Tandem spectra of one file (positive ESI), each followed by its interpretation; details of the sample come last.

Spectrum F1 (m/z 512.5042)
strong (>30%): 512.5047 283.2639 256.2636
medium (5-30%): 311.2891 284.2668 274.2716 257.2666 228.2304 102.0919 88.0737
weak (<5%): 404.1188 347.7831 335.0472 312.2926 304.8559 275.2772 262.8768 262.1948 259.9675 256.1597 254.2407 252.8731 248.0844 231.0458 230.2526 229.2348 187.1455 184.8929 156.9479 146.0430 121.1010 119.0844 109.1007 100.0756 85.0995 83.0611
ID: The ion is C32H66NO3+. A better scan would help confirm this. It comes off at 405 s.
Peaks:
512.5047 precursor
283.2639 C18H35O2+
256.2636 C16H34NO+
102.0919 C5H12NO+

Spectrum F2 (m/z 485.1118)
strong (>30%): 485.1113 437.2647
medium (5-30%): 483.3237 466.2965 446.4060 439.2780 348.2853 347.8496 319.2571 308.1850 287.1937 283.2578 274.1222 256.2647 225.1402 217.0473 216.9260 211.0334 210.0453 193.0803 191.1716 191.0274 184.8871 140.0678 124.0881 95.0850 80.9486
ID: The ion is C23H21F3N2NaO3S+. Another ion of the same compound would help confirm this. It comes off at 408 s.

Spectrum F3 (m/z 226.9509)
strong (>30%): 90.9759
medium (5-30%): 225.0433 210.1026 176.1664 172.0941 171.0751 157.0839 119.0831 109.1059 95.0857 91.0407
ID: Probably not a sample metabolite as such: salt cluster ion, C3HO4F3Na3+. A better scan would help confirm this. It comes off at 409 s.

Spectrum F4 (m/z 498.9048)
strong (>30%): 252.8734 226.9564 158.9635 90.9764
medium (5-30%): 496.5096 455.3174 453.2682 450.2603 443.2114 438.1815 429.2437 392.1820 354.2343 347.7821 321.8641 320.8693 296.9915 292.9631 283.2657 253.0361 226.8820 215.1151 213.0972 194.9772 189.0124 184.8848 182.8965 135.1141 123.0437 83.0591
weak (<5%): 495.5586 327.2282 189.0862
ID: Reads as inorganic or metal-containing ion. A better scan would help confirm this. It comes off at 411 s.

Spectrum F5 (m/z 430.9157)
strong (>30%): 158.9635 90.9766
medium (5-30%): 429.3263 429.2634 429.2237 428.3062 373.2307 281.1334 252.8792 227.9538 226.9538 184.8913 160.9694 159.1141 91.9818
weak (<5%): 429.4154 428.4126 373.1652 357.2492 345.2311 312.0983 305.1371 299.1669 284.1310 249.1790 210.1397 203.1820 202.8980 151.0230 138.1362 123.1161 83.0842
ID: Reads as inorganic or metal-containing ion. It comes off at 413 s.

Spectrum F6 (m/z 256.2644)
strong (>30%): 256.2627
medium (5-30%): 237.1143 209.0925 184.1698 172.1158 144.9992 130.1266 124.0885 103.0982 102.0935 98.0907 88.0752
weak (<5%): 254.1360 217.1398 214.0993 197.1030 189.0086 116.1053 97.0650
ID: The ion is C16H34NO+. A better scan would help confirm this. It comes off at 414 s.

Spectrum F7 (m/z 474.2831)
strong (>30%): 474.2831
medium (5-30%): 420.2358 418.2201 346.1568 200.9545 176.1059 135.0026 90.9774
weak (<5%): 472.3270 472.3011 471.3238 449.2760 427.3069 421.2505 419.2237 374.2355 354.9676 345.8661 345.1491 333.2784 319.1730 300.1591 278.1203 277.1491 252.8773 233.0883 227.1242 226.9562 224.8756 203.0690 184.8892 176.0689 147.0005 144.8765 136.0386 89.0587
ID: Losses from the precursor: C4H8 to 418.2201. Small ions: 89.0587 C4H9O2+. It comes off at 410 s.

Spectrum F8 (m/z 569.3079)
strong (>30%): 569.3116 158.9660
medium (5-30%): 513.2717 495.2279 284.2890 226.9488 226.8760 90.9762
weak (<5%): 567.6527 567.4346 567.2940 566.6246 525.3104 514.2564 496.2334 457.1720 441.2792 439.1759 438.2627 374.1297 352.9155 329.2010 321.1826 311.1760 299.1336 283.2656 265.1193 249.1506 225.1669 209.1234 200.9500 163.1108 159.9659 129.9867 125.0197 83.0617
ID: Ion formula probably C31H46NaO8+. A better scan would help confirm this. It comes off at 412 s.

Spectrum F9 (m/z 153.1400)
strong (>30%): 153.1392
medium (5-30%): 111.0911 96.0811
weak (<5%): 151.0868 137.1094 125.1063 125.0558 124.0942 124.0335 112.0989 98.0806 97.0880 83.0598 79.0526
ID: Small ions: 111.0911 C6H11N2+, 96.0811 C6H10N+, 83.0598 C4H7N2+. It comes off at 411 s.

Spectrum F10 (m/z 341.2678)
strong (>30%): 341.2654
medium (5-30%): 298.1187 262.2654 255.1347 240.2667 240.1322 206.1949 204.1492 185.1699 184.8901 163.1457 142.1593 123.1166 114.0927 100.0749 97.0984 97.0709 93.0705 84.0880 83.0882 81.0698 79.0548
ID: Small ions: 142.1593 C9H20N+, 123.1166 C9H15+, 93.0705 C7H9+, 81.0698 C6H9+, 79.0548 C6H7+. It comes off at 404 s.

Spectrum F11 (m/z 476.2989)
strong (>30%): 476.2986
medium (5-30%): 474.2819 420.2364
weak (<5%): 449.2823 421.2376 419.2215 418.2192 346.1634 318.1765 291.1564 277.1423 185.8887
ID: Ion formula probably C25H43NNaO6+. A better scan would help confirm this. It comes off at 409 s.

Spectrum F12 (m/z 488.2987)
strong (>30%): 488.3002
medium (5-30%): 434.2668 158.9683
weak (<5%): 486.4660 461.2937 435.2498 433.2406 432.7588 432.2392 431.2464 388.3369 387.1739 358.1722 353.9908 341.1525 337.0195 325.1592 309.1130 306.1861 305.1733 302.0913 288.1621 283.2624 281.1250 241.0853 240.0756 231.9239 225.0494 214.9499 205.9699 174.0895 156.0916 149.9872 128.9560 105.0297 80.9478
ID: Ion formula probably C26H43NNaO6+. A better scan would help confirm this. It comes off at 412 s.

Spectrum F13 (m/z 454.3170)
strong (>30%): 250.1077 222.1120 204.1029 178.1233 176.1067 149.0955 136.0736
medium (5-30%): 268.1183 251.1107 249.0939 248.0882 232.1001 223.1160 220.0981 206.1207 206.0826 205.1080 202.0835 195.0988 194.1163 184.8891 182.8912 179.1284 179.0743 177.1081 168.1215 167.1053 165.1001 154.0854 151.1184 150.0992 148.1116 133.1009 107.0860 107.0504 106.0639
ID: Small ions: 148.1116 C10H14N+, 133.1009 C10H13+, 107.0860 C8H11+. It comes off at 409 s.

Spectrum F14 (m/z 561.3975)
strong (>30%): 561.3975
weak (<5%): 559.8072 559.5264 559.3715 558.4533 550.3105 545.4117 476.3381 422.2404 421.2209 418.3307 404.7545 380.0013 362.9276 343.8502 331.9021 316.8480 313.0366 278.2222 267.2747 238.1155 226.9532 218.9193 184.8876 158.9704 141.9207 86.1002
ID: Ion formula probably C28H58NaO9+. A better scan would help confirm this. It comes off at 403 s.

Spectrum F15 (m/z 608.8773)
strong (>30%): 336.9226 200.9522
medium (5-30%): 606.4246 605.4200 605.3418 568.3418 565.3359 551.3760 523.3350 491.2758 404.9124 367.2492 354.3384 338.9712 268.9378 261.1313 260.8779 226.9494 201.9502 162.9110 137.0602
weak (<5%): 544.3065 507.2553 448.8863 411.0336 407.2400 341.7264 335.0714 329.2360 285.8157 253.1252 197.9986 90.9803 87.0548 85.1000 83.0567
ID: Probably not a sample metabolite as such: salt cluster ion, C7H9N2O18Na7K+. A better scan would help confirm this. It comes off at 407 s.

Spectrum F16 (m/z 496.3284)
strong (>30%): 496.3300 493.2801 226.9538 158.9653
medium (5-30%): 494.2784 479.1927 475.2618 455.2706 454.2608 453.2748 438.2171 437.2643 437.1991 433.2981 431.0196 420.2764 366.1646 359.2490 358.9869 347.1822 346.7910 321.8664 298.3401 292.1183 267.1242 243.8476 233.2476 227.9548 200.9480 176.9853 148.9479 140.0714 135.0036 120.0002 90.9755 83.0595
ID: Small ions: 140.0714 C7H10NO2+, 83.0595 C4H7N2+. It comes off at 405 s.

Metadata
Species: Cutibacterium acnes
Mass spectrometer: maXis
Method: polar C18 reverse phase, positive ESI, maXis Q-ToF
Strain: Propionibacterium acnes HL030PA2
Time: 72 h anaerobic incubation
Medium: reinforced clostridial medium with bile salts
Extract: methanol
Material: bacterial culture
Project: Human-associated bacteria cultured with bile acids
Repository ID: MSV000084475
